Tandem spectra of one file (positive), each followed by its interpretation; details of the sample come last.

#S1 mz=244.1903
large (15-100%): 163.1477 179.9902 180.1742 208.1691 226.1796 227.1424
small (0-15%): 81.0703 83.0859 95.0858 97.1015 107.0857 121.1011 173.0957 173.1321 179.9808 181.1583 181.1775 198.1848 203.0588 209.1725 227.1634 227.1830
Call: By mass alone: 95.0858 C7H11+. RT 2268 s.

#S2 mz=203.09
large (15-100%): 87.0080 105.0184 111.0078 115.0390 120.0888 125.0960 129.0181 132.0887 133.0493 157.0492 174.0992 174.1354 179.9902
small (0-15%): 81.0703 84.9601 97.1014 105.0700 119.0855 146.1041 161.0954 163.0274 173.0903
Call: By mass alone: 157.0492 C7H9O4+, 133.0493 C5H9O4+, 129.0181 C5H5O4+, 125.0960 C8H13O+, 119.0855 C9H11+, 115.0390 C5H7O3+, 105.0700 C8H9+, 105.0184 C3H5O4+, 97.1014 C7H13+. RT 2269 s.

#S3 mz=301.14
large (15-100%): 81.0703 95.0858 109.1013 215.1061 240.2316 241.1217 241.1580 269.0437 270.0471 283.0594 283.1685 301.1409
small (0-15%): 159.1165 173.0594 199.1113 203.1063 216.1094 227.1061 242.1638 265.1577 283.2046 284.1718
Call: By mass alone: 159.1165 C12H15+, 109.1013 C8H13+, 95.0858 C7H11+. RT 2269 s.

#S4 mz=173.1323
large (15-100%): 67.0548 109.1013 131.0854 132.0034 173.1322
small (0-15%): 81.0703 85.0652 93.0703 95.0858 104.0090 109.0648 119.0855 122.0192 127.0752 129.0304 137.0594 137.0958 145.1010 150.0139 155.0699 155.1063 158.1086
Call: By mass alone: 145.1010 C11H13+, 131.0854 C10H11+, 119.0855 C9H11+, 95.0858 C7H11+. RT 2270 s.

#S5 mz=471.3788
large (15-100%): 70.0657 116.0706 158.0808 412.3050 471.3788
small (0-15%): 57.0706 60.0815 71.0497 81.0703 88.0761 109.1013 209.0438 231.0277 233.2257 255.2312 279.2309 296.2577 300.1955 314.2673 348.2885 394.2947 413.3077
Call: By mass alone: 158.0808 C7H12NO3+, 116.0706 C5H10NO2+, 109.1013 C8H13+. RT 2270 s.

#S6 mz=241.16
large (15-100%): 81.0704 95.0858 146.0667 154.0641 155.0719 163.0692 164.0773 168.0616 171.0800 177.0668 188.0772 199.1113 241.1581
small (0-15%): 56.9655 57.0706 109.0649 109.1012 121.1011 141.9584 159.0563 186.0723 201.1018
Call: By mass alone: 109.1012 C8H13+, 109.0649 C7H9O+, 95.0858 C7H11+. RT 2271 s.

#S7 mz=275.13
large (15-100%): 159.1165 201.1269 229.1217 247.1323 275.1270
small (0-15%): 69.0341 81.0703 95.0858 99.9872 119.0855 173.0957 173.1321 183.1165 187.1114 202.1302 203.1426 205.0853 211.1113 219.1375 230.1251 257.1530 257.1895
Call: By mass alone: 173.1321 C13H17+, 159.1165 C12H15+, 119.0855 C9H11+, 95.0858 C7H11+. RT 2272 s.

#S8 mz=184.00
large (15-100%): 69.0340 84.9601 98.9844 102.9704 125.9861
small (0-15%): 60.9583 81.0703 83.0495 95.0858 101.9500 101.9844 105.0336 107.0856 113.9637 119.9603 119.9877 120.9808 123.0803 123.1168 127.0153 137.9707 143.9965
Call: No annotation. RT 2273 s.

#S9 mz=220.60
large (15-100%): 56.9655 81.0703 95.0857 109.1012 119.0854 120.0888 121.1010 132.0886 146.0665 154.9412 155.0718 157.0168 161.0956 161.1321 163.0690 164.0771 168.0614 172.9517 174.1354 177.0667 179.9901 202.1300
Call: Unknown. RT 2277 s.

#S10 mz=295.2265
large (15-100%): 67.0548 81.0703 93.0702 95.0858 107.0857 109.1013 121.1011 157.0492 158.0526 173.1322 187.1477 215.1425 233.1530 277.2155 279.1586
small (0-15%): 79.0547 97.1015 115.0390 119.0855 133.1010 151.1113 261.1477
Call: By mass alone: 151.1113 C10H15O+, 133.1010 C10H13+, 119.0855 C9H11+, 115.0390 C5H7O3+, 109.1013 C8H13+, 107.0857 C8H11+, 97.1015 C7H13+, 95.0858 C7H11+, 93.0702 C7H9+. RT 2277 s.

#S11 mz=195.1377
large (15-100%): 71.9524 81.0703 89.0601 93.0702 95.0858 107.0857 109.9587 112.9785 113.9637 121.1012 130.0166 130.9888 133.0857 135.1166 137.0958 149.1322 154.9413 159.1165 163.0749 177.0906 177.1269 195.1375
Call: By mass alone: 149.1322 C11H17+, 137.0958 C9H13O+, 135.1166 C10H15+, 107.0857 C8H11+, 95.0858 C7H11+, 93.0702 C7H9+, 89.0601 C4H9O2+. Possible markers: 89.0601 (polyethylene glycol unit). RT 2277 s.

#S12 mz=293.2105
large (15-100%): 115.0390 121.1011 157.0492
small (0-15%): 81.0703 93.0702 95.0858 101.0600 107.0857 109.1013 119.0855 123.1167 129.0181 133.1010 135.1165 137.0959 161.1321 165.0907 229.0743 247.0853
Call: By mass alone: 161.1321 C12H17+, 133.1010 C10H13+, 123.1167 C9H15+, 119.0855 C9H11+, 115.0390 C5H7O3+, 109.1013 C8H13+, 107.0857 C8H11+, 95.0858 C7H11+, 93.0702 C7H9+. RT 2278 s.

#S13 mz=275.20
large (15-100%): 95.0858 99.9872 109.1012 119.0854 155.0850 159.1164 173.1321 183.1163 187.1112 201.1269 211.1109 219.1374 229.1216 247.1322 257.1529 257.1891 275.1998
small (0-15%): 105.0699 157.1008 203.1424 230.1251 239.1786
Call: By mass alone: 173.1321 C13H17+, 159.1164 C12H15+, 157.1008 C12H13+, 119.0854 C9H11+, 109.1012 C8H13+, 105.0699 C8H9+, 95.0858 C7H11+. RT 2279 s.

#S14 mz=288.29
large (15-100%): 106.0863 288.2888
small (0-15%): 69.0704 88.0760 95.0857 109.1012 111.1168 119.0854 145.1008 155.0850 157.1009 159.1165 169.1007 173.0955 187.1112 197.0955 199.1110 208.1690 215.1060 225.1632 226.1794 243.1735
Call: By mass alone: 106.0863 C4H12NO2+, 88.0760 C4H10NO+. RT 2280 s.

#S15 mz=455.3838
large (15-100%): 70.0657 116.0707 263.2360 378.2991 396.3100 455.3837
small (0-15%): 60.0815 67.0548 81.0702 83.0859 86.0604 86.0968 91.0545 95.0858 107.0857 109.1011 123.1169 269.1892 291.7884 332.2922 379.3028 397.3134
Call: By mass alone: 123.1169 C9H15+, 116.0707 C5H10NO2+, 109.1011 C8H13+, 107.0857 C8H11+, 95.0858 C7H11+, 91.0545 C7H7+, 86.0968 C5H12N+, 86.0604 C4H8NO+, 81.0702 C6H9+. RT 2280 s.

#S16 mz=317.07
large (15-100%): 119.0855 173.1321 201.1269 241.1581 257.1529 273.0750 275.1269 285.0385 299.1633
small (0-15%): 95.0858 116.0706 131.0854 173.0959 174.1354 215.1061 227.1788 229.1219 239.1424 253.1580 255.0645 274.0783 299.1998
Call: By mass alone: 131.0854 C10H11+, 119.0855 C9H11+, 116.0706 C5H10NO2+, 95.0858 C7H11+. RT 2280 s.

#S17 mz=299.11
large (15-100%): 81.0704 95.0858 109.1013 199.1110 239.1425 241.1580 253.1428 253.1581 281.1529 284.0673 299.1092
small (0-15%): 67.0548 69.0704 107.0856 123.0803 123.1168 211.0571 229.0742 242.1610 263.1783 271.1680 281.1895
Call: By mass alone: 123.0803 C8H11O+, 109.1013 C8H13+, 107.0856 C8H11+, 95.0858 C7H11+. RT 2281 s.

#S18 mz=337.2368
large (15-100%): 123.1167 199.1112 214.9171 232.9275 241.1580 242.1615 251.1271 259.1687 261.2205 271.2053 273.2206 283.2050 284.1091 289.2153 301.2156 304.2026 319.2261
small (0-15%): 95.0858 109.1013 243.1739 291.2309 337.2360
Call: By mass alone: 123.1167 C9H15+, 109.1013 C8H13+, 95.0858 C7H11+. RT 2282 s.

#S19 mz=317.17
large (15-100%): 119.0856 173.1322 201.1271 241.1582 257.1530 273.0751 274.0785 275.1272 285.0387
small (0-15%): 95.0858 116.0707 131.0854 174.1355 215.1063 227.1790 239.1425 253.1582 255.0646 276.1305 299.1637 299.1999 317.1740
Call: By mass alone: 131.0854 C10H11+, 119.0856 C9H11+, 116.0707 C5H10NO2+, 95.0858 C7H11+. RT 2283 s.

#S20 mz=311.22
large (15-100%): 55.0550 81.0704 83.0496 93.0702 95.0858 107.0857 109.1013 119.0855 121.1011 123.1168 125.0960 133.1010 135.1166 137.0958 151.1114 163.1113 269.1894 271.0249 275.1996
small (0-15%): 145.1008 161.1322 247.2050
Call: By mass alone: 163.1113 C11H15O+, 161.1322 C12H17+, 151.1114 C10H15O+, 137.0958 C9H13O+, 135.1166 C10H15+, 133.1010 C10H13+, 125.0960 C8H13O+, 123.1168 C9H15+, 119.0855 C9H11+, 109.1013 C8H13+, 107.0857 C8H11+, 95.0858 C7H11+, 93.0702 C7H9+. RT 2283 s.

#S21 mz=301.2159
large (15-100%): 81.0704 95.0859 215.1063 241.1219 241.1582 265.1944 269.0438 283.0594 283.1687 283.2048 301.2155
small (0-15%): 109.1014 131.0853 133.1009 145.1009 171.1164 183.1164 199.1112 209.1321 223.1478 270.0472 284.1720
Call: By mass alone: 171.1164 C13H15+, 145.1009 C11H13+, 133.1009 C10H13+, 131.0853 C10H11+, 109.1014 C8H13+, 95.0859 C7H11+. RT 2284 s.

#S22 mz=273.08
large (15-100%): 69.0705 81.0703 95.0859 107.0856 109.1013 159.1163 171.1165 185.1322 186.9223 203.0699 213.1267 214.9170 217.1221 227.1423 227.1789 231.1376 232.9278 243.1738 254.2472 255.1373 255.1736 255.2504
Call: By mass alone: 109.1013 C8H13+, 107.0856 C8H11+, 95.0859 C7H11+. RT 2284 s.

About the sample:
Sample origin: Aspergillus wentii
MS platform: Q Exactive
Study: FAC-MS A terreus
MassIVE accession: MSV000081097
